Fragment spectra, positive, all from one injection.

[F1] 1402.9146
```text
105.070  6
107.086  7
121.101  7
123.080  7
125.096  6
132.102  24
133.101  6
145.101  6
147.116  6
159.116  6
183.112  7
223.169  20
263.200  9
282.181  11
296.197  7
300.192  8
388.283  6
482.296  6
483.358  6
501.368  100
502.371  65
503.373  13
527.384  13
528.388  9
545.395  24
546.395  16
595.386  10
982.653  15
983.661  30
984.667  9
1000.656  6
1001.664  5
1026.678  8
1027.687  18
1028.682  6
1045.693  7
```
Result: Fragments with one fitting formula: 107.086 C8H11+, 105.070 C8H9+. RT 938 s.

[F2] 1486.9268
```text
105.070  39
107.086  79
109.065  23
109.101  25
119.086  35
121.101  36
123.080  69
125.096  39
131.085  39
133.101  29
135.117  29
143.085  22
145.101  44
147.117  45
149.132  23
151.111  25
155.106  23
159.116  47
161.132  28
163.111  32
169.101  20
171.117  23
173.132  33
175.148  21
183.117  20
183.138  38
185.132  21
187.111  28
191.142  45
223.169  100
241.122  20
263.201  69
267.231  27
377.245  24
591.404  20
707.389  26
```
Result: Fragments with one fitting formula: 143.085 C11H11+, 119.086 C9H11+, 109.101 C8H13+, 107.086 C8H11+, 105.070 C8H9+. RT 938 s.

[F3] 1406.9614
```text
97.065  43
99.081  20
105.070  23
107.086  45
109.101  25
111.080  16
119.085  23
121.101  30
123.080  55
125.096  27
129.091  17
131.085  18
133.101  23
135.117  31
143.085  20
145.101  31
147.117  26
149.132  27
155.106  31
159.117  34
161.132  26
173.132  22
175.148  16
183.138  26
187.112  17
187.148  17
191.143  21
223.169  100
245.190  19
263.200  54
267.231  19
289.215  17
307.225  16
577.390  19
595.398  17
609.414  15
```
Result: Tentative composition C78H136NO20+. Confidence 0.51. RT 939 s.
Assigned peaks: 97.065: C6H9O+; 99.081: C6H11O+; 105.070: C8H9+; 107.086: C8H11+; 109.101: C8H13+; 111.080: C7H11O+; 119.085: C9H11+; 129.091: C7H13O2+; 143.085: C11H11+; 187.112: C13H15O+

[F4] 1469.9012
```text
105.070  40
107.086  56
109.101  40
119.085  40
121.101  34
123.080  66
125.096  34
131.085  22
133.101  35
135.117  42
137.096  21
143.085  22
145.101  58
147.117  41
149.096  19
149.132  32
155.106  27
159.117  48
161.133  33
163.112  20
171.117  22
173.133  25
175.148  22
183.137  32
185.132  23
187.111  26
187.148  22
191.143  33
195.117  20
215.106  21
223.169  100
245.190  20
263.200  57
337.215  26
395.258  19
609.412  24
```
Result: Fragments with one fitting formula: 119.085 C9H11+, 109.101 C8H13+, 107.086 C8H11+, 105.070 C8H9+. RT 940 s.

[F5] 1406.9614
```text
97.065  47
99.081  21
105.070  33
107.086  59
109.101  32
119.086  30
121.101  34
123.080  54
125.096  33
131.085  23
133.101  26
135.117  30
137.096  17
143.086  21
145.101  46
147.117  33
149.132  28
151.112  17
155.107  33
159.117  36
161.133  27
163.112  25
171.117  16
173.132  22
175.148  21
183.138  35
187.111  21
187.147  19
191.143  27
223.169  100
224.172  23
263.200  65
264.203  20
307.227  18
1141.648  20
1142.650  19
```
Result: Tentative composition C78H136NO20+. Confidence 0.51. RT 940 s.
Assigned peaks: 97.065: C6H9O+; 99.081: C6H11O+; 105.070: C8H9+; 107.086: C8H11+; 109.101: C8H13+; 119.086: C9H11+; 137.096: C9H13O+; 143.086: C11H11+; 151.112: C10H15O+; 171.117: C13H15+; 307.227: C19H31O3+

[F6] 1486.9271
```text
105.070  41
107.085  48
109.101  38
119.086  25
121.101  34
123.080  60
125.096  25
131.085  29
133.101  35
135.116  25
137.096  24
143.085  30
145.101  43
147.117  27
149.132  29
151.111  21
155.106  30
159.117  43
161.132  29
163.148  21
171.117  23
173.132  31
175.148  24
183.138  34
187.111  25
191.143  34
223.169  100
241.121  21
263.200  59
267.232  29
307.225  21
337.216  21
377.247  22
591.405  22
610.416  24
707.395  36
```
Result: Fragments with one fitting formula: 171.117 C13H15+, 119.086 C9H11+, 109.101 C8H13+, 107.085 C8H11+, 105.070 C8H9+. RT 940 s.

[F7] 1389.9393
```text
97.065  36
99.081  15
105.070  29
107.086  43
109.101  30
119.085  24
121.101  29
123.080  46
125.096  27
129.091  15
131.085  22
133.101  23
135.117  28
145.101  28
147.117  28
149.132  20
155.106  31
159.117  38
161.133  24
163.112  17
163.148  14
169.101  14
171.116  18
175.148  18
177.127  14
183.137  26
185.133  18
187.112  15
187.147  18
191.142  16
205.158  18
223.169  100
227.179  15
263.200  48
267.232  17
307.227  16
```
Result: Tentative composition C78H133O20+. Confidence 0.81. RT 941 s.
Assigned peaks: 97.065: C6H9O+; 99.081: C6H11O+; 105.070: C8H9+; 107.086: C8H11+; 109.101: C8H13+; 119.085: C9H11+; 129.091: C7H13O2+; 163.148: C12H19+; 169.101: C13H13+; 185.133: C14H17+; 187.112: C13H15O+; 307.227: C19H31O3+

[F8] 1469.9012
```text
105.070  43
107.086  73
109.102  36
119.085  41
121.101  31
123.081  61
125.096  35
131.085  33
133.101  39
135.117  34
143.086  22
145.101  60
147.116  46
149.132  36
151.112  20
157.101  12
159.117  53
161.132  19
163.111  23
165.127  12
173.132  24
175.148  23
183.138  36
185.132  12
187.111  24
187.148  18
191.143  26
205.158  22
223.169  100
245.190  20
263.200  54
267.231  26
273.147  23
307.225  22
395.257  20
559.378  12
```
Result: Fragments with one fitting formula: 157.101 C12H13+, 143.086 C11H11+, 119.085 C9H11+, 109.102 C8H13+, 107.086 C8H11+, 105.070 C8H9+. RT 941 s.

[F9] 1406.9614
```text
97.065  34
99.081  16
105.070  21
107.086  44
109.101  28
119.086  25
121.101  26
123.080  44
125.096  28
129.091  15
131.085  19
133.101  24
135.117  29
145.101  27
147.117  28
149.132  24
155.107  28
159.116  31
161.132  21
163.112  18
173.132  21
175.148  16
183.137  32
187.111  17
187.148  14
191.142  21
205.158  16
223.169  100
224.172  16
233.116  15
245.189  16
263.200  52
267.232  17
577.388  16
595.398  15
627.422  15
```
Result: Tentative composition C78H136NO20+. Confidence 0.51. RT 941 s.
Assigned peaks: 97.065: C6H9O+; 99.081: C6H11O+; 105.070: C8H9+; 107.086: C8H11+; 109.101: C8H13+; 119.086: C9H11+; 129.091: C7H13O2+

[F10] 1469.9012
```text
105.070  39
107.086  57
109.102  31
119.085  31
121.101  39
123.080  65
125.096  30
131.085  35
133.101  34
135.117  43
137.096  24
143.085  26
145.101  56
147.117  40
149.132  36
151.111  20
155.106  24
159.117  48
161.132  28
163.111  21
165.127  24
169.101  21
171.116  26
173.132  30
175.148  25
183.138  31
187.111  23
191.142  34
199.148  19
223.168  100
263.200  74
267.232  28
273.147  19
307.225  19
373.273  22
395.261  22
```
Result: Fragments with one fitting formula: 119.085 C9H11+, 109.102 C8H13+, 107.086 C8H11+, 105.070 C8H9+. RT 941 s.

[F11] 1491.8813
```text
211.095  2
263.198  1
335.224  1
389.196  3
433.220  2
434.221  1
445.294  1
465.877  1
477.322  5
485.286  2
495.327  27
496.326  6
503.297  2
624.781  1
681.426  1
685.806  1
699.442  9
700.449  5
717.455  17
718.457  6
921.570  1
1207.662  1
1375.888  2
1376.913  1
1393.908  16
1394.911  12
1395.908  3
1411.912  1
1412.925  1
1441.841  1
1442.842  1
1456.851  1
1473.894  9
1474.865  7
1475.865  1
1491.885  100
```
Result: Neutral losses: NH3 to 1474.865, H3PO4 to 1393.908. RT 942 s.

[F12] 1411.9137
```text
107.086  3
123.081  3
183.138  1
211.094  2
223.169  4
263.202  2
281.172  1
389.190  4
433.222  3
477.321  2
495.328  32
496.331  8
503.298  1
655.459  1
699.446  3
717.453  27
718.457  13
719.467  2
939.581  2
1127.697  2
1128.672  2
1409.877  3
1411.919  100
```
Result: Tentative composition C78H132NaO20+. RT 942 s.

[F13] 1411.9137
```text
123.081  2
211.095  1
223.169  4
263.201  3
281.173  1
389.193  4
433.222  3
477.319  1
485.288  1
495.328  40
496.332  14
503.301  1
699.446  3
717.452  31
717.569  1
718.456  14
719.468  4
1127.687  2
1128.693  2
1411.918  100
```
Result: Tentative composition C78H132NaO20+. Confidence 0.78. RT 942 s.
Assigned peaks: 389.193: C29H25O+; 1127.687: C61H100NaO17+; 1411.918: precursor

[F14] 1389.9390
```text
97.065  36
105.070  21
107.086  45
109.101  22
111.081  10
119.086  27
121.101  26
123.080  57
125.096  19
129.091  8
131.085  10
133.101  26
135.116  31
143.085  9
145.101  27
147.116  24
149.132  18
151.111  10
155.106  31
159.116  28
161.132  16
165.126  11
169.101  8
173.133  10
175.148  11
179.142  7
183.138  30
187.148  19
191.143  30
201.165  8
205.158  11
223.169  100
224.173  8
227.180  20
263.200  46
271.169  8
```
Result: Tentative composition C78H133O20+. Confidence 0.81. RT 942 s.
Assigned peaks: 97.065: C6H9O+; 105.070: C8H9+; 107.086: C8H11+; 109.101: C8H13+; 111.081: C7H11O+; 119.086: C9H11+; 129.091: C7H13O2+; 151.111: C10H15O+; 201.165: C15H21+; 227.180: C17H23+

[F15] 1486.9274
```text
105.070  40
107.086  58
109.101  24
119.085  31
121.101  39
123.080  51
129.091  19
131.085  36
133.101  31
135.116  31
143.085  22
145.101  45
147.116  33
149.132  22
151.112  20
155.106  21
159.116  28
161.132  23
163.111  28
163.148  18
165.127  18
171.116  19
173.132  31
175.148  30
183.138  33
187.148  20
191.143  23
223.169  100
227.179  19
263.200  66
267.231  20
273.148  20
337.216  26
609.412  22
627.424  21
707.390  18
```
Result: Fragments with one fitting formula: 119.085 C9H11+, 109.101 C8H13+, 107.086 C8H11+, 105.070 C8H9+. RT 943 s.

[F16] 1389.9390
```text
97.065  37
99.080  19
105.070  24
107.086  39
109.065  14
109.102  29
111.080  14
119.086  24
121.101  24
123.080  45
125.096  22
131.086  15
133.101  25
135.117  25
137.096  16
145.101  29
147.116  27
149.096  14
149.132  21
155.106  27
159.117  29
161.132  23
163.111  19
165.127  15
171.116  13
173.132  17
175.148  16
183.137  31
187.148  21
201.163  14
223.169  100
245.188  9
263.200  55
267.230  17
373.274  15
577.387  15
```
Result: Tentative composition C78H133O20+. Confidence 0.81. RT 943 s.
Assigned peaks: 97.065: C6H9O+; 99.080: C6H11O+; 105.070: C8H9+; 107.086: C8H11+; 109.065: C7H9O+; 109.102: C8H13+; 111.080: C7H11O+; 119.086: C9H11+; 149.096: C10H13O+; 373.274: C24H37O3+

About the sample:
Species: Theonella swinhoei
Acquired on: Q Exactive
Preparation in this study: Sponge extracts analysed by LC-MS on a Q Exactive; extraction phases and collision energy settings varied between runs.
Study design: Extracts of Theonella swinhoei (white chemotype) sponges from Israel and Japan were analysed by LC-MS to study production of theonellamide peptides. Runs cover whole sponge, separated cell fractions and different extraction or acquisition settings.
This injection: method: stepped collision energy
Study: Theonella swinhoei (white chemotype)
Accession: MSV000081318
